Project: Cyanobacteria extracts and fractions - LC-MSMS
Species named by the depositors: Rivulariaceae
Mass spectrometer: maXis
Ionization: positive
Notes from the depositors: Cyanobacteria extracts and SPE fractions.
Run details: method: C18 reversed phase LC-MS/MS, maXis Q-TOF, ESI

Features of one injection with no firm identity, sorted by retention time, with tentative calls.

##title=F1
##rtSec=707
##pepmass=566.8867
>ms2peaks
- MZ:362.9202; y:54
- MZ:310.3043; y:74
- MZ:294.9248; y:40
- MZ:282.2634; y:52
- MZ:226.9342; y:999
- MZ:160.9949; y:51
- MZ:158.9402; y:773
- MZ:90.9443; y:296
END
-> Reads as inorganic or metal-containing ion.

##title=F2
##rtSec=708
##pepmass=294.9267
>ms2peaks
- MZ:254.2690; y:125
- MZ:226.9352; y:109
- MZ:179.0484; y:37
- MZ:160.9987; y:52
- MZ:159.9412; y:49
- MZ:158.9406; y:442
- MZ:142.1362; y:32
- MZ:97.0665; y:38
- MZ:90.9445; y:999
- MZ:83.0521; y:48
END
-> Reads as inorganic or metal-containing ion.

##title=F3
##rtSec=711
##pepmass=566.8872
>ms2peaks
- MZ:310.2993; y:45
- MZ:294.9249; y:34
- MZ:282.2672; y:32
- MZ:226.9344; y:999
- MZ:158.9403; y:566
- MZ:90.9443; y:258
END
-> Reads as inorganic or metal-containing ion.

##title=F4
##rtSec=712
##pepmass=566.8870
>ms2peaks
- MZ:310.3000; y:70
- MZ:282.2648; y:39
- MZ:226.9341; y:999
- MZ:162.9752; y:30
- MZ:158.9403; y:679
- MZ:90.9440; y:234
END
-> Reads as inorganic or metal-containing ion.

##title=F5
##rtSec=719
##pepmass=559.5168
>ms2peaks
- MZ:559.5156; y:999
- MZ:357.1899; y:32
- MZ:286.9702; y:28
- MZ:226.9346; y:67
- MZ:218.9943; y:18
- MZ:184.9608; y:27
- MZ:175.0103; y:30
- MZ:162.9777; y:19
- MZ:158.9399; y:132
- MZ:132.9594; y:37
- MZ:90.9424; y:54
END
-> Reads as inorganic or metal-containing ion. This scan alone may not settle the call.

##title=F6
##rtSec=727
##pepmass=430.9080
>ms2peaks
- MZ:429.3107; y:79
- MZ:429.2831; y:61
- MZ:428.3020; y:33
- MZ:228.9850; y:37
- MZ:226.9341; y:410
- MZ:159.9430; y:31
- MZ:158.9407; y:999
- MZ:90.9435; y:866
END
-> Reads as inorganic or metal-containing ion.

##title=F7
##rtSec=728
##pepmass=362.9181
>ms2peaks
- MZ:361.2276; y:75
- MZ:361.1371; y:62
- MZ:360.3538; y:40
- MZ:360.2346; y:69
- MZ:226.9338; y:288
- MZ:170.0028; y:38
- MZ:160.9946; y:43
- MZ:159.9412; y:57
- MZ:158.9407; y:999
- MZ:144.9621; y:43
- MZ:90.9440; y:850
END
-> Reads as inorganic or metal-containing ion.

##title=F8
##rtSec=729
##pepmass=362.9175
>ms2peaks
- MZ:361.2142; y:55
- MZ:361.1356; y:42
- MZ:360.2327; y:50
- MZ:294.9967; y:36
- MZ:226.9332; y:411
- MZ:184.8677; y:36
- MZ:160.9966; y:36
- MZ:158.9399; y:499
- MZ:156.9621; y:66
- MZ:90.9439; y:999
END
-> Reads as inorganic or metal-containing ion.

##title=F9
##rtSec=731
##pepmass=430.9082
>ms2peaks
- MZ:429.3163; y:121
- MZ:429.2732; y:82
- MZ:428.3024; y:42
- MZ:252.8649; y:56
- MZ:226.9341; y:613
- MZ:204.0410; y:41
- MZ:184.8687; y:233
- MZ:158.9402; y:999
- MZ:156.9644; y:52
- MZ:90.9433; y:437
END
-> Reads as inorganic or metal-containing ion.

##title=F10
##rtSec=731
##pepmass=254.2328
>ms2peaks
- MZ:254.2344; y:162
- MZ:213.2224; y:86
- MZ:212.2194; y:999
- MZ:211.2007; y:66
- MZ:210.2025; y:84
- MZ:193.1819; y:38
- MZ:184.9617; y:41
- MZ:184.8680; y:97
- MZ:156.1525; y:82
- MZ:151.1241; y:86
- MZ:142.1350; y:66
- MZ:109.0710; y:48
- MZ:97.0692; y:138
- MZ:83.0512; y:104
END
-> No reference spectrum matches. No formula scored well. Neutral losses: C2H2O to 212.2194.

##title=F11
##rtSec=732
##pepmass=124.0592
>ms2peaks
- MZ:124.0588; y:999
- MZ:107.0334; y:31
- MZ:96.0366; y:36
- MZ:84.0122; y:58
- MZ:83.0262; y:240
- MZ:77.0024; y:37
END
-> Ion formula probably C2H7N5Na+. This scan alone may not settle the call.

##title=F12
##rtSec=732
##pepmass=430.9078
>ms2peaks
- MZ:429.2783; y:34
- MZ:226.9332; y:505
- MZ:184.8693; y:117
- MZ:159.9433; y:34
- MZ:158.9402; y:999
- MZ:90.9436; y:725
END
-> Reads as inorganic or metal-containing ion.

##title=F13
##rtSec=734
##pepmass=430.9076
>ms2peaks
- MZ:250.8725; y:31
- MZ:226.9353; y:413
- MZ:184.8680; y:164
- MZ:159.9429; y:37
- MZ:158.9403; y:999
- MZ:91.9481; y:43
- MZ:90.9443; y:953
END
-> Reads as inorganic or metal-containing ion.

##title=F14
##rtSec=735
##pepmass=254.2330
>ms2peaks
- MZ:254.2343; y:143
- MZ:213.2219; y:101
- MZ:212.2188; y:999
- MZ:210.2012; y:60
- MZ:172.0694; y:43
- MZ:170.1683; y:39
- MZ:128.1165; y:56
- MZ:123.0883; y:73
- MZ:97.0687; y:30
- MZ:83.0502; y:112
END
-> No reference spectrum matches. No formula scored well. Neutral losses: C2H2O to 212.2188.

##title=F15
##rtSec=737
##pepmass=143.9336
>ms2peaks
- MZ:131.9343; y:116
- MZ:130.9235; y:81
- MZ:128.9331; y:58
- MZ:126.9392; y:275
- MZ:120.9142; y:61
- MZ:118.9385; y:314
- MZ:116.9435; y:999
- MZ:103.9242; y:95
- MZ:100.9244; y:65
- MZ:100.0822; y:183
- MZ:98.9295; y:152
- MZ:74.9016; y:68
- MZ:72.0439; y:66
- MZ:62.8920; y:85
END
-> Reads as inorganic or metal-containing ion.

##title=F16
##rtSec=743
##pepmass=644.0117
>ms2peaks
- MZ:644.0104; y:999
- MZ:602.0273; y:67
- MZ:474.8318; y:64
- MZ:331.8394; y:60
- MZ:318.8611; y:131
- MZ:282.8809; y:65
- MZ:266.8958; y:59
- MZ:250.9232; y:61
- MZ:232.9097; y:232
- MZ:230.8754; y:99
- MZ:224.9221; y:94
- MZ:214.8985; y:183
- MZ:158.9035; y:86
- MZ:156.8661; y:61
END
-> Reads as inorganic or metal-containing ion. This scan alone may not settle the call.

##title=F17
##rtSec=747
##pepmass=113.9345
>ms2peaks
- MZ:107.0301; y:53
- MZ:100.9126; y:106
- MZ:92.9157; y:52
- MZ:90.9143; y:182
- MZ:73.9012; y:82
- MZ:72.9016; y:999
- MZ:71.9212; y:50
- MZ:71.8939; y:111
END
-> Reads as inorganic or metal-containing ion.

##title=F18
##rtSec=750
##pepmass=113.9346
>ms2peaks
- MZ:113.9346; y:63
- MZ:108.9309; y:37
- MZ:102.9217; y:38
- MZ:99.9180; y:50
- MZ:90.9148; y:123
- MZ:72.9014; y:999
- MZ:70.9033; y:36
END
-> Reads as inorganic or metal-containing ion.

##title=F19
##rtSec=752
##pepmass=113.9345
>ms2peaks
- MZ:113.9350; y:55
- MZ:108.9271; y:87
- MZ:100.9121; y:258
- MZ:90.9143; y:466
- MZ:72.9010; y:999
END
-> Reads as inorganic or metal-containing ion.
